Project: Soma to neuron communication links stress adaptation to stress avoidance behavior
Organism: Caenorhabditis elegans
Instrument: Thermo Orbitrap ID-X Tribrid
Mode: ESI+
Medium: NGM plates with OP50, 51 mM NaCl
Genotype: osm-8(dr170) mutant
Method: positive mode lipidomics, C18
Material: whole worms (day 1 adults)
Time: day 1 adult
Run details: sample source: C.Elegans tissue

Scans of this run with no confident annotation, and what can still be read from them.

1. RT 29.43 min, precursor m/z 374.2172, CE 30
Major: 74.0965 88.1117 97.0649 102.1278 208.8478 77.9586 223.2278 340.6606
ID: Best ion formula, uncertain: C18H32NO7+. A better scan would help confirm this. Confidence 0.71. The spectrum may be mixed.
Peak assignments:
- m/z 102.1278 C6H16N+
- m/z 97.0649 C6H9O+
- m/z 88.1117 C5H14N+
- m/z 74.0965 C4H12N+

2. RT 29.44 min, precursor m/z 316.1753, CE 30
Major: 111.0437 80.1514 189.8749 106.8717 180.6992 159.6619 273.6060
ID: Best ion formula, uncertain: C15H26NO6+. Much of the strong signal is not assigned to this ion. The spectrum may be mixed.

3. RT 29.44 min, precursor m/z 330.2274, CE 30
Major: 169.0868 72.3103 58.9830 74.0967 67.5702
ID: Best ion formula, uncertain: C17H32NO5+. A better scan would help confirm this. Much of the strong signal is not assigned to this ion. The spectrum may be mixed.

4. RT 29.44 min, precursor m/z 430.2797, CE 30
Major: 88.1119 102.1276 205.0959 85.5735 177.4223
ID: Best ion formula, uncertain: C22H40NO7+. This ion alone may not settle the call. Confidence 0.79. The spectrum may be mixed.
Peak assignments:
- m/z 102.1276 C6H16N+
- m/z 88.1119 C5H14N+

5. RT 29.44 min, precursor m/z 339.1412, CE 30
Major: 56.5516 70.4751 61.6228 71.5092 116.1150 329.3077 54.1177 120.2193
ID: Ion formula C15H24NaO7+; adduct and structure open. This ion alone may not settle the call. Much of the strong signal is not assigned to this ion. The spectrum may be mixed.

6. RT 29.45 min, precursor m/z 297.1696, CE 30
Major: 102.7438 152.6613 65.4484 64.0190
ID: Best ion formula, uncertain: C16H25O5+. This ion alone may not settle the call. Much of the strong signal is not assigned to this ion. The spectrum may be mixed.

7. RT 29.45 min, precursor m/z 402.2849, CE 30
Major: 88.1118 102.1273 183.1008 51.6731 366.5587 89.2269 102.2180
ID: Best ion formula, uncertain: C21H40NO6+. Confidence 0.59. The spectrum may be mixed.
Peak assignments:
- m/z 183.1008 C10H15O3+
- m/z 102.1273 C6H16N+
- m/z 88.1118 C5H14N+

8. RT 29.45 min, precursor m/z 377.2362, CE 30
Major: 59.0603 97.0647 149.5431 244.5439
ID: Best ion formula, uncertain: C18H34NO7+. The selected precursor is its M+1 isotope peak. The spectrum may be mixed.

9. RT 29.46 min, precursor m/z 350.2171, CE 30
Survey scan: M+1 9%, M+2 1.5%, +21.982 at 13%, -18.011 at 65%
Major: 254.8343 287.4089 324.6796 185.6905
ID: Ion formula C16H32NO7+; adduct and structure open. A better scan would help confirm this. Much of the strong signal is not assigned to this ion.

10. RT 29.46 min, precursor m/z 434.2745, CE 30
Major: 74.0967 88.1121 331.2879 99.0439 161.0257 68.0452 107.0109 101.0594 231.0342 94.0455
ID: Best ion formula, uncertain: C21H40NO8+. A better scan would help confirm this. The spectrum may be mixed.

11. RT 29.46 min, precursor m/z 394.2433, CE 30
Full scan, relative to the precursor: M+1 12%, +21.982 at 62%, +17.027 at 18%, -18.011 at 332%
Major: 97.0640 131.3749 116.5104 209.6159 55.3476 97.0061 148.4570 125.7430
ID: Best ion formula, uncertain: C18H36NO8+. This ion alone may not settle the call. Much of the strong signal is not assigned to this ion.

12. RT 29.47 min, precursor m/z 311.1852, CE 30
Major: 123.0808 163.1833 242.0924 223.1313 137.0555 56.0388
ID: Best ion formula, uncertain: C17H27O5+. This ion alone may not settle the call. Much of the strong signal is not assigned to this ion. The spectrum may be mixed.

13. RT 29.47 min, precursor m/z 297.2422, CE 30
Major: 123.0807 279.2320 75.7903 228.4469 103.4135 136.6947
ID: Ion formula C18H33O3+; adduct and structure open. A better scan would help confirm this. Much of the strong signal is not assigned to this ion. The spectrum may be mixed.

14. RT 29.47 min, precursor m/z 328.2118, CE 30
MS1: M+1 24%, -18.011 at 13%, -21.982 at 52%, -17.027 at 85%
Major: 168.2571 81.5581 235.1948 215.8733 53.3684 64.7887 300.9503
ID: Best ion formula, uncertain: C17H30NO5+. A better scan would help confirm this. Much of the strong signal is not assigned to this ion.

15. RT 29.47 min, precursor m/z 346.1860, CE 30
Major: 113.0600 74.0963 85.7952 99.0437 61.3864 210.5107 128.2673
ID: Best ion formula, uncertain: C16H28NO7+. Much of the strong signal is not assigned to this ion. The spectrum may be mixed.

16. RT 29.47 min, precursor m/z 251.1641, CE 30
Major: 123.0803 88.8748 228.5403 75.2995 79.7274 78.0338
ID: Best ion formula, uncertain: C15H23O3+. Much of the strong signal is not assigned to this ion. The spectrum may be mixed.

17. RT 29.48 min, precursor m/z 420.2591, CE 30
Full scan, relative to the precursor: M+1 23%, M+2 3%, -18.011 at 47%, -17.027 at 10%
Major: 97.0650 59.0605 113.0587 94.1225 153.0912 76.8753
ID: Ion formula C20H38NO8+; adduct and structure open. A better scan would help confirm this. Confidence 0.91.
Peak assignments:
- m/z 153.0912 C9H13O2+
- m/z 113.0587 C6H9O2+
- m/z 97.0650 C6H9O+

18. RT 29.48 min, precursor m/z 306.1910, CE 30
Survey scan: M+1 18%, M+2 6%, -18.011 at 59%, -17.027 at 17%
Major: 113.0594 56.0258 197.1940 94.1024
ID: Ion formula C14H28NO6+; adduct and structure open. A better scan would help confirm this. Confidence 0.96.
Peak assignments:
- m/z 113.0594 C6H9O2+

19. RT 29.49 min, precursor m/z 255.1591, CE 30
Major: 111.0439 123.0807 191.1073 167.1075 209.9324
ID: Best ion formula, uncertain: C14H23O4+. A better scan would help confirm this. Confidence 0.89. The spectrum may be mixed.
Peak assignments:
- m/z 191.1073 C12H15O2+ loss of C2H8O2
- m/z 123.0807 C8H11O+
- m/z 111.0439 C6H7O2+

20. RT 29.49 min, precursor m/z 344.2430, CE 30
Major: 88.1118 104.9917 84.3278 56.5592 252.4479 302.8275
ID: Best ion formula, uncertain: C18H34NO5+. Much of the strong signal is not assigned to this ion. The spectrum may be mixed.

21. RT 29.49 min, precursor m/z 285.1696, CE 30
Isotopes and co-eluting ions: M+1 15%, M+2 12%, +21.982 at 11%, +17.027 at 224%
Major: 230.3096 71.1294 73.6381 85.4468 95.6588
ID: Best ion formula, uncertain: C15H25O5+. This ion alone may not settle the call. Much of the strong signal is not assigned to this ion.

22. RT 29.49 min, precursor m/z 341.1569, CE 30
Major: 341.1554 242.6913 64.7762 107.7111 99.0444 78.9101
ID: Best ion formula, uncertain: C15H26NaO7+. This ion alone may not settle the call. Much of the strong signal is not assigned to this ion. The spectrum may be mixed.

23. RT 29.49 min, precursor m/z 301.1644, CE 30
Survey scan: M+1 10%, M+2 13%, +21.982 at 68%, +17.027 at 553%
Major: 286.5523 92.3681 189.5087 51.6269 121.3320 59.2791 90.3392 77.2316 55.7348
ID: Best ion formula, uncertain: C15H25O6+. This ion alone may not settle the call. Much of the strong signal is not assigned to this ion.

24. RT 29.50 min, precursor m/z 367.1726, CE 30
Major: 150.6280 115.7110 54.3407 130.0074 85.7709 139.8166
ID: Ion formula C17H28NaO7+; adduct and structure open. This ion alone may not settle the call. Much of the strong signal is not assigned to this ion. The spectrum may be mixed.

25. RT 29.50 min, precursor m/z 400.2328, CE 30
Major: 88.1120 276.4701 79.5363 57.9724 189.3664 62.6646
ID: Best ion formula, uncertain: C20H34NO7+. A better scan would help confirm this. Much of the strong signal is not assigned to this ion. The spectrum may be mixed.

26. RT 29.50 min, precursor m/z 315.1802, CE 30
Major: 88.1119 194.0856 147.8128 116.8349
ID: Best ion formula, uncertain: C16H27O6+. This ion alone may not settle the call. Much of the strong signal is not assigned to this ion. The spectrum may be mixed.

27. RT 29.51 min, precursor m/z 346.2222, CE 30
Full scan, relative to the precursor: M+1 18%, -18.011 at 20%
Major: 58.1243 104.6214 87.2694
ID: Best ion formula, uncertain: C17H32NO6+. A better scan would help confirm this. Much of the strong signal is not assigned to this ion.

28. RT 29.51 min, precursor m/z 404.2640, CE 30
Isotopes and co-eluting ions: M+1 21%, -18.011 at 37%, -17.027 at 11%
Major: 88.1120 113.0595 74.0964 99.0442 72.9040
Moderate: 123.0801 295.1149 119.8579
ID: Best ion formula, uncertain: C20H38NO7+. Confidence 0.74.
Peak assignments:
- m/z 123.0801 C8H11O+
- m/z 113.0595 C6H9O2+
- m/z 99.0442 C5H7O2+
- m/z 88.1120 C5H14N+
- m/z 74.0964 C4H12N+

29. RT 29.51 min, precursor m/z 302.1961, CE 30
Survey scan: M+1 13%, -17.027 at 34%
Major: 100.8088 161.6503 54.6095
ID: Ion formula C15H28NO5+; adduct and structure open. A better scan would help confirm this. Much of the strong signal is not assigned to this ion.
